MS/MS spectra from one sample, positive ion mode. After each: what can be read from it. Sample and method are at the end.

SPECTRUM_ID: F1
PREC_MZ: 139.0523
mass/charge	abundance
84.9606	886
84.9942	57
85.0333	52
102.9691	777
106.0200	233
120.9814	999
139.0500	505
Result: Likely inorganic or metal-containing ion. Confidence 0.80. Retention time: 89 s.

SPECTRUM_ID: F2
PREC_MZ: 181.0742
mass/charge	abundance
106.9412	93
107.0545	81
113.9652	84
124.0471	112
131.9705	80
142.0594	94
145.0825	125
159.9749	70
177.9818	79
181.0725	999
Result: Best ion formula, uncertain: C7H9N4O2+. A better scan would help confirm this. Retention time: 91 s.

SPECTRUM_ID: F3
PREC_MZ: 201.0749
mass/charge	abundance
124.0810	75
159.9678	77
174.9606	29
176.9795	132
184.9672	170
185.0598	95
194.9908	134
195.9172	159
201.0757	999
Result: Likely inorganic or metal-containing ion. A better scan would help confirm this. Confidence 0.76. Retention time: 91 s.

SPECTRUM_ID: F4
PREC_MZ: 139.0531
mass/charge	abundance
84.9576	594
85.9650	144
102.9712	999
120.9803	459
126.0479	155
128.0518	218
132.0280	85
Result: Likely inorganic or metal-containing ion. Confidence 0.80. Retention time: 92 s.

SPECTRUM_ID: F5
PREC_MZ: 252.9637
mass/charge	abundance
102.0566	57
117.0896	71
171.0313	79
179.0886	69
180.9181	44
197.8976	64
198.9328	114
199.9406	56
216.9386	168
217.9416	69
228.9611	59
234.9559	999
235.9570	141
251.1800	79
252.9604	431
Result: Likely inorganic or metal-containing ion. Confidence 0.80. Retention time: 92 s.

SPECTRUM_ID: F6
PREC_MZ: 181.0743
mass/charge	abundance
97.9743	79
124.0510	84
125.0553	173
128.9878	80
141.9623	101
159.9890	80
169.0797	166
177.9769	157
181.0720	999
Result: The ion is C7H9N4O2+. A better scan would help confirm this. Retention time: 92 s.

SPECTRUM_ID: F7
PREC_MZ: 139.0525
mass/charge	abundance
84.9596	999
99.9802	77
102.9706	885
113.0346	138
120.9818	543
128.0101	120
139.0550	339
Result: Likely inorganic or metal-containing ion. Confidence 0.80. Retention time: 94 s.

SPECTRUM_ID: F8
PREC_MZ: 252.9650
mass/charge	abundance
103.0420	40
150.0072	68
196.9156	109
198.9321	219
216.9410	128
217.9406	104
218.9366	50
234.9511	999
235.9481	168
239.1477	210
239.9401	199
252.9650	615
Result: Likely inorganic or metal-containing ion. Confidence 0.80. Retention time: 95 s.

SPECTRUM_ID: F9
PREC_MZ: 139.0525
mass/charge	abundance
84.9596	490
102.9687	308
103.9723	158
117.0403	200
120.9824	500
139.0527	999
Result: Likely inorganic or metal-containing ion. Confidence 0.80. Retention time: 96 s.

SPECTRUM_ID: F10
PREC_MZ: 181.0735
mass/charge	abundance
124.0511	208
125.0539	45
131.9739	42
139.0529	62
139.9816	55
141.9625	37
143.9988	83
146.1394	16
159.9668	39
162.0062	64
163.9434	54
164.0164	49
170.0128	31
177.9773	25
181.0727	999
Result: The ion is C7H9N4O2+. A better scan would help confirm this. Retention time: 96 s.

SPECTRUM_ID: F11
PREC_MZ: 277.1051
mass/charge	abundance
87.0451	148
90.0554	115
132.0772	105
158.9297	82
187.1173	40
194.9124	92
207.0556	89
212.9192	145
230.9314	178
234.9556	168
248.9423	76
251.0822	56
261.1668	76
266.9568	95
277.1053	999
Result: Low-mass fragments fit 90.0554 C3H8NO2+, 87.0451 C4H7O2+. Retention time: 97 s.

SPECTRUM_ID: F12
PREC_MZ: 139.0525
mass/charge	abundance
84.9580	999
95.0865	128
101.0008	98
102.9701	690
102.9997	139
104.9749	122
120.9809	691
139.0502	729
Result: Likely inorganic or metal-containing ion. Confidence 0.80. Retention time: 98 s.

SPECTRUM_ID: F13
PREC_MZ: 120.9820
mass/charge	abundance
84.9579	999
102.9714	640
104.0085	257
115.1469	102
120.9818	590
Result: Neutral losses: H2O to 102.9714. Retention time: 99 s.

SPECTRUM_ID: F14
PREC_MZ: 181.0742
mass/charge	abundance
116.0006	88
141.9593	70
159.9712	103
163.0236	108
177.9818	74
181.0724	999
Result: The ion is C7H9N4O2+. A better scan would help confirm this. Retention time: 99 s.

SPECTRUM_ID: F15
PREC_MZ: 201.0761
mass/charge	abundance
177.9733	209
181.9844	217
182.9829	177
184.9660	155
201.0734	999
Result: Likely inorganic or metal-containing ion. A better scan would help confirm this. Confidence 0.75. Retention time: 100 s.

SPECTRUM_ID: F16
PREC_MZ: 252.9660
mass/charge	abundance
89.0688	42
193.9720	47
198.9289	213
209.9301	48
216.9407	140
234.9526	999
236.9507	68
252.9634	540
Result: Likely inorganic or metal-containing ion. Confidence 0.80. Retention time: 100 s.

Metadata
Species: Homo sapiens
MS platform: maXis
Run details: extract: ethanol-water 1:1; clinical group: healthy; material: facial skin swab; method: C18 reverse phase, ESI positive, maXis
Study: Shiseido skin samples
